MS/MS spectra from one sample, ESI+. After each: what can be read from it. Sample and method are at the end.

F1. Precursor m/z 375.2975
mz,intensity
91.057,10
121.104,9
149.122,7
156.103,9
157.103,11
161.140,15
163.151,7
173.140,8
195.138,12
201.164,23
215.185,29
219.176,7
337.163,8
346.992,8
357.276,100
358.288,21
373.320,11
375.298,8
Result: Low-mass fragments fit 163.151 C12H19+, 161.140 C6H17N4O+. Formula: undetermined. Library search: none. It comes off at 318 s.

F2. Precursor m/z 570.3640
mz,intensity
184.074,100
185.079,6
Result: Likely formula C30H52NO7P ([M+H]+, ion C30H53NO7P+). Estimated probability 0.95. It comes off at 349 s.

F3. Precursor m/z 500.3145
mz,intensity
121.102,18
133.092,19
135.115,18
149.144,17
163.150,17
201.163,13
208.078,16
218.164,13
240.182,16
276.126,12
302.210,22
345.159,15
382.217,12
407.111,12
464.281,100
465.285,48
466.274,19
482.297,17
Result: Low-mass fragments fit 163.150 C12H19+, 121.102 C9H13+. Formula: undetermined. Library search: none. It comes off at 276 s.

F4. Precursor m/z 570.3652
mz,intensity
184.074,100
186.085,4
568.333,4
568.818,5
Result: Likely formula C30H52NO7P ([M+H]+, ion C30H53NO7P+). A better scan would help confirm this. Estimated probability 0.79. It comes off at 350 s.
Assigned peaks: 184.074: C5H15NO4P+

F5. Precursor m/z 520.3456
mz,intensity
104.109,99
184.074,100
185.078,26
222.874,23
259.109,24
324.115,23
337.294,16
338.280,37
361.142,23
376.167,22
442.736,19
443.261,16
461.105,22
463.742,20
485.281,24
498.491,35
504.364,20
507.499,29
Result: A weak lead: LPC 18:2, C26H50NO7P, [M+H]+. It comes off at 349 s.

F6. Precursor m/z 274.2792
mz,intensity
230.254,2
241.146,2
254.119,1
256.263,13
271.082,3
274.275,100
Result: Tentative composition C16H36NO2+. A better scan would help confirm this. Estimated probability 0.71. It comes off at 268 s.
Possible structures (probability): 0.24 Lauryldiethanolamine, CCCCCCCCCCCCN(CCO)CCO as [M+H]+; 0.03 Palmitic acid, CCCCCCCCCCCCCCCC(=O)O as [M+NH4]+; 0.73 something else
Assigned peaks: 256.263: C16H34NO+ (H2O lost); 274.275: C16H36NO2+ precursor

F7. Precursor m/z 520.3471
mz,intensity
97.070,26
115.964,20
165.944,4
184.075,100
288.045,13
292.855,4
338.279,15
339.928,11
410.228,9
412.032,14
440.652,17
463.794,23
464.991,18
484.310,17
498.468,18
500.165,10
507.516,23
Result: Composition C26H51NO7P+; not identified further. A better scan would help confirm this. It comes off at 342 s.

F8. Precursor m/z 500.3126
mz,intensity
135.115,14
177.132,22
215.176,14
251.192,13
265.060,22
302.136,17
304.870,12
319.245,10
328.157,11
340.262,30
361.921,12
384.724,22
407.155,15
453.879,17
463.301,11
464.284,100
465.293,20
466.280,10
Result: [M+H]+ of C26H45NO6S; a weak lead is Taurochenodeoxycholic acid, CC(CCC(=O)NCCS(=O)(=O)O)C1CCC2C3C(O)CC4CC(O)CCC4(C)C3CCC12C or something close to it. Likely class: Steroids and steroid derivatives. Estimated probability 0.56. It comes off at 275 s.
Assigned peaks: 177.132: C9H21OS+; 328.157: C16H26NO4S+; 464.284: C26H42NO4S+ (2 H2O lost)

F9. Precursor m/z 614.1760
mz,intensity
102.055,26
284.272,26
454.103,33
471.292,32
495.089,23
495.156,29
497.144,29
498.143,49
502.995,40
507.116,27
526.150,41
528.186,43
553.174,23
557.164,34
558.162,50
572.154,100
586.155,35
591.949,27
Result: Low-mass fragments fit 102.055 C4H8NO2+. Formula: undetermined. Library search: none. It comes off at 316 s.

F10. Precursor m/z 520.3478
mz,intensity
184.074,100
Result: Likely formula C26H50NO7P ([M+H]+, ion C26H51NO7P+). Estimated probability 0.97. It comes off at 340 s.
Assigned peaks: 184.074: C5H15NO4P+

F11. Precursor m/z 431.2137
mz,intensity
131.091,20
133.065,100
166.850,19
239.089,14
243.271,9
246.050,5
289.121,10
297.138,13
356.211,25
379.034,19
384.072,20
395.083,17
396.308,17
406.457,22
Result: Tentative composition C24H31O7+. A better scan would help confirm this. Much of the strong signal is not assigned to this ion. It comes off at 300 s.

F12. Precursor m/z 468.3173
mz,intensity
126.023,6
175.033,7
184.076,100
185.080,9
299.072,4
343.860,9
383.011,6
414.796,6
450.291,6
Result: Tentative composition C22H47NO7P+. A better scan would help confirm this. Estimated probability 0.88. It comes off at 317 s.

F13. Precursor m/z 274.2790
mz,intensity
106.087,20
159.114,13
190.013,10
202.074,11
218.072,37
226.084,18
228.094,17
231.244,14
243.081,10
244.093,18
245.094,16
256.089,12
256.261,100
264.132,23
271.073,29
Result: Tentative composition C16H36NO2+. A better scan would help confirm this. It comes off at 269 s.

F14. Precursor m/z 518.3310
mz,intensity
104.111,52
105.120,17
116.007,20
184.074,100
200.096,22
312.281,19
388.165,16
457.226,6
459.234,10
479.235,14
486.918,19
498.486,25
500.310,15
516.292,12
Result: Tentative composition C26H49NO7P+. It comes off at 330 s.

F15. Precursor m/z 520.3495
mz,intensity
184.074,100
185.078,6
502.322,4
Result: A weak lead: LPC 18:2, C26H50NO7P, [M+H]+. A better scan would help confirm this. Estimated probability 0.70. It comes off at 339 s.
Assigned peaks: 184.074: C5H15NO4P+

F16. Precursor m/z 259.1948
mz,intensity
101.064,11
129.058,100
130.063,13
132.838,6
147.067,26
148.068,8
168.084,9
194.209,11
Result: Composition C14H27O4+; not identified further. A better scan would help confirm this. Much of the strong signal is not assigned to this ion. It comes off at 328 s.

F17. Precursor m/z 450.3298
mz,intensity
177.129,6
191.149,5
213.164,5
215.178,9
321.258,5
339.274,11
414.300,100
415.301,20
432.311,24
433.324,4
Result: Likely formula C26H43NO5 ([M+H]+, ion C26H44NO5+). A better scan would help confirm this. Estimated probability 0.93. It comes off at 288 s.
Possible structures for C26H43NO5 [M+H]+ (probability): 0.30 glycodeoxycholic acid, CC(CCC(=O)NCC(=O)O)C1CCC2C3CCC4CC(O)CCC4(C)C3CC(O)C12C; 0.16 Glycohyodeoxycholic acid, CC(CCC(=O)NCC(=O)O)C1CCC2C3CC(O)C4CC(O)CCC4(C)C3CCC12C; 0.03 CC(CCC(=O)NCC(=O)O)C1CCC2C3C(O)CC4C(O)CCCC4(C)C3CCC12C; 0.51 something else
Assigned peaks: 177.129: C12H17O+; 213.164: C16H21+; 215.178: C16H23+; 321.258: C24H33+; 414.300: C26H40NO3+ (2 H2O lost); 432.311: C26H42NO4+ (H2O lost)

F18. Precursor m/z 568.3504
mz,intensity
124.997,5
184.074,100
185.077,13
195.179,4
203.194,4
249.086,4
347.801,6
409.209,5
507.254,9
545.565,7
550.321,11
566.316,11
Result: A weak lead: LPC 22:6, C30H50NO7P, [M+H]+. A better scan would help confirm this. Estimated probability 0.50. It comes off at 341 s.
Assigned peaks: 184.074: C5H15NO4P+

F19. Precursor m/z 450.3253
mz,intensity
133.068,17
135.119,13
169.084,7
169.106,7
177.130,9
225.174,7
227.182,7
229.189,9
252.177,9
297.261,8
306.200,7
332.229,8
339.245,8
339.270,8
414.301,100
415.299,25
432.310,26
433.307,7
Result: Likely formula C26H43NO5 ([M+H]+, ion C26H44NO5+). Estimated probability 0.99. It comes off at 289 s.
Possible structures for C26H43NO5 [M+H]+ (probability): 0.30 glycodeoxycholic acid, CC(CCC(=O)NCC(=O)O)C1CCC2C3CCC4CC(O)CCC4(C)C3CC(O)C12C; 0.17 Glycohyodeoxycholic acid, CC(CCC(=O)NCC(=O)O)C1CCC2C3CC(O)C4CC(O)CCC4(C)C3CCC12C; 0.04 CC(CCC(=O)NCC(=O)O)C1CCC2C3C(O)CC4C(O)CCCC4(C)C3CCC12C; 0.49 something else
Assigned peaks: 135.119: C10H15+; 177.130: C12H17O+; 227.182: C17H23+; 297.261: C22H33+; 339.270: C24H35O+; 414.301: C26H40NO3+ (2 H2O lost); 432.310: C26H42NO4+ (H2O lost)

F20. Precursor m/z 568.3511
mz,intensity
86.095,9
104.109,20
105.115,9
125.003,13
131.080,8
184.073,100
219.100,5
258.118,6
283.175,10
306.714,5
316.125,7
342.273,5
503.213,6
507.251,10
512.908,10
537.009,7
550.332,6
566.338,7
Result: A weak lead: LPC 22:6, C30H50NO7P, [M+H]+. Estimated probability 0.51. It comes off at 342 s.
Assigned peaks: 86.095: C5H12N+; 104.109: C5H14NO+; 184.073: C5H15NO4P+; 219.100: C13H15O3+; 550.332: C30H49NO6P+ (H2O lost)

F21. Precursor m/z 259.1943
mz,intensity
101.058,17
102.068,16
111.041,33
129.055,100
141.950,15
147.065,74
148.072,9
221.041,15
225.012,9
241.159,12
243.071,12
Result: Likely formula C14H26O4 ([M+H]+, ion C14H27O4+). A better scan would help confirm this. Estimated probability 0.86. It comes off at 325 s.
Assigned peaks: 129.055: C6H9O3+; 147.065: C6H11O4+

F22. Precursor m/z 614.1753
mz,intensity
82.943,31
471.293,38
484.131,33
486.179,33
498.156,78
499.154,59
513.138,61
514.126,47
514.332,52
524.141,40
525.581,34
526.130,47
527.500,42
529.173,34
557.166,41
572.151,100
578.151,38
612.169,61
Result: Neutral losses: 2 H2O to 578.151. Formula: undetermined. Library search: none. It comes off at 314 s.

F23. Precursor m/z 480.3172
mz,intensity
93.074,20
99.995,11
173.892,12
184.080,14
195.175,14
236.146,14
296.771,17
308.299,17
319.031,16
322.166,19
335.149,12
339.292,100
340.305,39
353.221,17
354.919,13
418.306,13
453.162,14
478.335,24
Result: Tentative composition C23H47NO7P+. A better scan would help confirm this. It comes off at 351 s.

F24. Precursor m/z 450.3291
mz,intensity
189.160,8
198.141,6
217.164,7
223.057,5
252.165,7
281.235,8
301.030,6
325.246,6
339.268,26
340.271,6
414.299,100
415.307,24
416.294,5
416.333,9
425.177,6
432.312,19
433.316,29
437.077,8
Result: Likely formula C26H43NO5 ([M+H]+, ion C26H44NO5+). Likely class: Steroids and steroid derivatives. A better scan would help confirm this. Estimated probability 0.93. It comes off at 287 s.
Possible structures for C26H43NO5 [M+H]+ (probability): 0.30 glycodeoxycholic acid, CC(CCC(=O)NCC(=O)O)C1CCC2C3CCC4CC(O)CCC4(C)C3CC(O)C12C; 0.16 Glycohyodeoxycholic acid, CC(CCC(=O)NCC(=O)O)C1CCC2C3CC(O)C4CC(O)CCC4(C)C3CCC12C; 0.03 CC(CCC(=O)NCC(=O)O)C1CCC2C3C(O)CC4C(O)CCCC4(C)C3CCC12C; 0.51 something else
Assigned peaks: 339.268: C24H35O+; 414.299: C26H40NO3+ (2 H2O lost); 432.312: C26H42NO4+ (H2O lost)

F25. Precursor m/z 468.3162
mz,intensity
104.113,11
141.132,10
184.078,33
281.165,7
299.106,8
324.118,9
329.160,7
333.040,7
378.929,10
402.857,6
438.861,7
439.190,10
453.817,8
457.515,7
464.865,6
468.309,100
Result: Tentative composition C22H47NO7P+. A better scan would help confirm this. It comes off at 325 s.

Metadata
Source: Homo sapiens
Mass spectrometer: maXis
Preparation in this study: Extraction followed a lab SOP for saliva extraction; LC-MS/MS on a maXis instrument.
Study design: Cultures of human cells and their media were analysed by LC-MS on a maXis instrument.
Sample metadata: material: cell culture; method: maXis
Title: Human cell cultures
